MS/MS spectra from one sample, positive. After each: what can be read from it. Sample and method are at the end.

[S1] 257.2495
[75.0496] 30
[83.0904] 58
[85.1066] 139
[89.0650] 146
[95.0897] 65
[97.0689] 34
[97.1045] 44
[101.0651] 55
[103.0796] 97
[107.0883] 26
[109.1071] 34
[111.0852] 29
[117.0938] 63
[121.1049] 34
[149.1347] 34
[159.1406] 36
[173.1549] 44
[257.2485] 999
Ion formula C16H33O2+; adduct and structure open. This scan alone may not settle the call. Eluted at 7.5 min.

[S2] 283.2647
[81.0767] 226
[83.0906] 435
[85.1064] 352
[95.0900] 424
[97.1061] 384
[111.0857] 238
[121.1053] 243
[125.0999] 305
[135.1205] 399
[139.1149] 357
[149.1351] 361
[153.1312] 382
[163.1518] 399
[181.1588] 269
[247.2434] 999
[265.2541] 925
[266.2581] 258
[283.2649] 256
Ion formula C18H35O2+; adduct and structure open. This scan alone may not settle the call. Much of the strong signal is not assigned to this ion. Eluted at 7.6 min.

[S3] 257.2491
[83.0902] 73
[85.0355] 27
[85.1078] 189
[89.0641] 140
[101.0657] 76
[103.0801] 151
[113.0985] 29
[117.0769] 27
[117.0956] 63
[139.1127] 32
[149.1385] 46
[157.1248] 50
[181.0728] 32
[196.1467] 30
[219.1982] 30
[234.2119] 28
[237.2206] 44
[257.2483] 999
Ion formula C16H33O2+; adduct and structure open. This scan alone may not settle the call. Eluted at 7.5 min.

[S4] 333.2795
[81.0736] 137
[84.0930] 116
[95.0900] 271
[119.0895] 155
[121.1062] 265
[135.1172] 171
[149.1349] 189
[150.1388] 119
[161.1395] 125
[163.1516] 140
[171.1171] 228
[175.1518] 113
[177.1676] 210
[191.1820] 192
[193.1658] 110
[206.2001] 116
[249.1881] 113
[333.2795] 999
Best ion formula, uncertain: C22H37O2+. Eluted at 7.5 min.

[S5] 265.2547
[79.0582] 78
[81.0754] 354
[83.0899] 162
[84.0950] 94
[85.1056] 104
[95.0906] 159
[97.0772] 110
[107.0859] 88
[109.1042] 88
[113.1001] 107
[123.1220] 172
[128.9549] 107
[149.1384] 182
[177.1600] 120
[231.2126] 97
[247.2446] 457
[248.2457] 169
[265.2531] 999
Ion formula C18H33O+; adduct and structure open. Much of the strong signal is not assigned to this ion. Eluted at 7.6 min.

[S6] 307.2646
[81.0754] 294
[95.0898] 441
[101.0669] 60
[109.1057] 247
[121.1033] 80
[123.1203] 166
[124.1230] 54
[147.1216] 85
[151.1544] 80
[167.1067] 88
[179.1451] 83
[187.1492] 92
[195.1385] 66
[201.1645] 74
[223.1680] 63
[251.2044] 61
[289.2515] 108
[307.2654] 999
Ion formula C20H35O2+; adduct and structure open. This scan alone may not settle the call. Much of the strong signal is not assigned to this ion. Eluted at 7.4 min.

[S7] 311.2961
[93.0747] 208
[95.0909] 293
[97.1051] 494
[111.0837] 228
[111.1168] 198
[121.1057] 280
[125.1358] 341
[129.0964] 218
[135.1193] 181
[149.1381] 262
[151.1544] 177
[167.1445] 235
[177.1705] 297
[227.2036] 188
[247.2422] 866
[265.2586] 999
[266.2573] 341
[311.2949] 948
Ion formula C20H39O2+; adduct and structure open. Much of the strong signal is not assigned to this ion. Eluted at 7.4 min.

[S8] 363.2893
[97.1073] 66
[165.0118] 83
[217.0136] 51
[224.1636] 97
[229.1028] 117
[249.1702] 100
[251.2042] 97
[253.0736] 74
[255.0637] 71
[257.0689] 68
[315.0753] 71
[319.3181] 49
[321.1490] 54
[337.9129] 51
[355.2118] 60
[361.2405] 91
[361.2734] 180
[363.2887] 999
Ion formula C21H40NaO3+; adduct and structure open. Another ion of the same compound would help confirm this. Eluted at 7.4 min.

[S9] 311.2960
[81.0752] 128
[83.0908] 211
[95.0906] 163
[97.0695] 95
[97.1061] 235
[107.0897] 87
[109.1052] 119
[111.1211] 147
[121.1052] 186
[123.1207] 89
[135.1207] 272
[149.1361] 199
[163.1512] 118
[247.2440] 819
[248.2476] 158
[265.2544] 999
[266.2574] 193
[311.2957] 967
Tentatively the lipid FA 18:1 ethyl ester (C20H38O2, [M+H]+). Eluted at 7.5 min.

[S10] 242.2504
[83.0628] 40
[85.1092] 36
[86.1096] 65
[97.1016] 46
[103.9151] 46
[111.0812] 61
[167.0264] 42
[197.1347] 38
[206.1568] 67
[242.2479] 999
Best ion formula, uncertain: C15H32NO+. This scan alone may not settle the call. Eluted at 7.4 min.

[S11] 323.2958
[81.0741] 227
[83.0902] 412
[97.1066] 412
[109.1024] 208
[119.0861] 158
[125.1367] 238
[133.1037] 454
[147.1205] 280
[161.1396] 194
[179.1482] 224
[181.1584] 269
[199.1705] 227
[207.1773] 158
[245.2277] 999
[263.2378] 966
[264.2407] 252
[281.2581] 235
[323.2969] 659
Likely the lipid FA 18:2 ester of propanol (C21H38O2, [M+H]+). Eluted at 7.4 min.

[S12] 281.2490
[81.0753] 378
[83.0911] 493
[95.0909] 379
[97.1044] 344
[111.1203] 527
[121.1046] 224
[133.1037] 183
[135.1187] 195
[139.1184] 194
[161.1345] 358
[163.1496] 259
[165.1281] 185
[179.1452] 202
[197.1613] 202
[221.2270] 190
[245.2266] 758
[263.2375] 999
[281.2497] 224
Ion formula C18H33O2+; adduct and structure open. This scan alone may not settle the call. Much of the strong signal is not assigned to this ion. Eluted at 7.3 min.

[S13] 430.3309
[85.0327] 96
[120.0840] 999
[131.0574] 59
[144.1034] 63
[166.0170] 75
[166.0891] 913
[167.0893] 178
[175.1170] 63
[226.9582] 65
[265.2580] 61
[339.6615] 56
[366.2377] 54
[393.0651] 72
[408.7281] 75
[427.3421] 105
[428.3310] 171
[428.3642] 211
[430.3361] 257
Ion formula C27H44NO3+; adduct and structure open. This scan alone may not settle the call. Much of the strong signal is not assigned to this ion. Eluted at 7.5 min.

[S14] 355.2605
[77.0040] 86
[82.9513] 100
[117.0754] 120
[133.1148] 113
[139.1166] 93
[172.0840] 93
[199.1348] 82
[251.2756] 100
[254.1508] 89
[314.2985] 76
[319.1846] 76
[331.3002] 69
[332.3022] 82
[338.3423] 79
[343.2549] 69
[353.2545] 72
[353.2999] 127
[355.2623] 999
Ion formula C22H36NaO2+; adduct and structure open. Another ion of the same compound would help confirm this. Eluted at 7.6 min.

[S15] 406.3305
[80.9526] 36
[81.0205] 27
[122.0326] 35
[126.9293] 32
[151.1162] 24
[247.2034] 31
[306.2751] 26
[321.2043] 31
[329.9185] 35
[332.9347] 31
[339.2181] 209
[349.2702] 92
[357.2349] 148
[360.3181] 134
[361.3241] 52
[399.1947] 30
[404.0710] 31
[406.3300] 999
Best ion formula, uncertain: C25H44NO3+. This scan alone may not settle the call. Eluted at 7.6 min.

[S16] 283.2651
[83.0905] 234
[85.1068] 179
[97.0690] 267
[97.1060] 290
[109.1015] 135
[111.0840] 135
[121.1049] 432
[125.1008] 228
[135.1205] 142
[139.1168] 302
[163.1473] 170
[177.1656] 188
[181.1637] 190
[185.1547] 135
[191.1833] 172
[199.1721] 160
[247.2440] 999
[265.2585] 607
Ion formula C18H35O2+; adduct and structure open. This scan alone may not settle the call. Much of the strong signal is not assigned to this ion. Eluted at 7.5 min.

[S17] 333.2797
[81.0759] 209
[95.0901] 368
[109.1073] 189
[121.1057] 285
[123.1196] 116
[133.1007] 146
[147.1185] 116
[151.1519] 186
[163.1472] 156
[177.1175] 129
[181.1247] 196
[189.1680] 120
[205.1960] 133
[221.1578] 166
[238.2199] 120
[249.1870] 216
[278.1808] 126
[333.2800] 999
Ion formula C22H37O2+; adduct and structure open. Much of the strong signal is not assigned to this ion. Eluted at 7.5 min.

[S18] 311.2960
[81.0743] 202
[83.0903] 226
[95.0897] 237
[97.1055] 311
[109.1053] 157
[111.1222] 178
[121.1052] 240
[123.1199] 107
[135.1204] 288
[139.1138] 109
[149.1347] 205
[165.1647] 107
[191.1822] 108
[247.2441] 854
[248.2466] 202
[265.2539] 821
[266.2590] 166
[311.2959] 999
Ion formula C20H39O2+; adduct and structure open. This scan alone may not settle the call. Eluted at 7.4 min.

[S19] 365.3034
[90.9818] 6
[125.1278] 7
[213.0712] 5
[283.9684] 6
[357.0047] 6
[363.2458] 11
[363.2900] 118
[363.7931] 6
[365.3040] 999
Best ion formula, uncertain: C23H41O3+. This scan alone may not settle the call. Eluted at 7.5 min.

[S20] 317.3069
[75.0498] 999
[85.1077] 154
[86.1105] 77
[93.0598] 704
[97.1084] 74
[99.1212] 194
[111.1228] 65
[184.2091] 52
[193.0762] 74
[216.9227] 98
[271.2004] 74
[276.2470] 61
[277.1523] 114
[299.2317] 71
Ion formula C19H41O3+; adduct and structure open. This scan alone may not settle the call. Much of the strong signal is not assigned to this ion. Eluted at 7.4 min.

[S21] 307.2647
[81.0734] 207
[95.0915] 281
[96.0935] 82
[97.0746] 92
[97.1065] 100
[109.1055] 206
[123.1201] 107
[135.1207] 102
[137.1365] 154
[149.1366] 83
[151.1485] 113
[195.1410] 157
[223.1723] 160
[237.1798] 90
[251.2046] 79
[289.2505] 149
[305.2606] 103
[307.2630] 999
Ion formula C20H35O2+; adduct and structure open. Eluted at 7.4 min.

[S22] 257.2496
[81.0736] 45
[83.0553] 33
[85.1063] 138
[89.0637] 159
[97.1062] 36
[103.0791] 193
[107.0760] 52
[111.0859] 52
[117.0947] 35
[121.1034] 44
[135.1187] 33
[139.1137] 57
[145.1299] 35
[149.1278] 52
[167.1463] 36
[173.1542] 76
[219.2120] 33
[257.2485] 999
Ion formula C16H33O2+; adduct and structure open. This scan alone may not settle the call. Eluted at 7.4 min.

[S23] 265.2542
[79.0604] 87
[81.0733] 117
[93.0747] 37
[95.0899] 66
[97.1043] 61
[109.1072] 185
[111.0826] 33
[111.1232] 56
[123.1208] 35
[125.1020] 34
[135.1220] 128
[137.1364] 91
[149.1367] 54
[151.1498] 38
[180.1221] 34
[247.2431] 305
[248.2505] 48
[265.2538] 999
Ion formula C18H33O+; adduct and structure open. Eluted at 7.6 min.

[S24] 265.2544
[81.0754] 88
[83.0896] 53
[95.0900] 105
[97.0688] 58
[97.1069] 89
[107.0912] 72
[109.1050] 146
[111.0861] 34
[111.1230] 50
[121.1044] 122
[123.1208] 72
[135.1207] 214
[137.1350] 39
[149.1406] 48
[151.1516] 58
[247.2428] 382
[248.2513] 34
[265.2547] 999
Best ion formula, uncertain: C18H33O+. May be an in-source fragment. Eluted at 7.5 min.

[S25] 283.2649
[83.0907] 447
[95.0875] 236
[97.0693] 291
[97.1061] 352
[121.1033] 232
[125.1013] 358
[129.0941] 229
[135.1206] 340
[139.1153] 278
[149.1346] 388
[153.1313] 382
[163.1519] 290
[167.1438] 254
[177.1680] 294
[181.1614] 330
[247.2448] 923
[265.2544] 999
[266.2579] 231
Ion formula C18H35O2+; adduct and structure open. This scan alone may not settle the call. Much of the strong signal is not assigned to this ion. Eluted at 7.6 min.

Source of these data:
Source: Homo sapiens
MS platform: impact
Clinical group: healthy
Time: day 2
Material: feces
Method: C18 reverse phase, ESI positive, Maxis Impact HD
Extract: ethanol-water (9:1)
Project: Malawi Legume Study
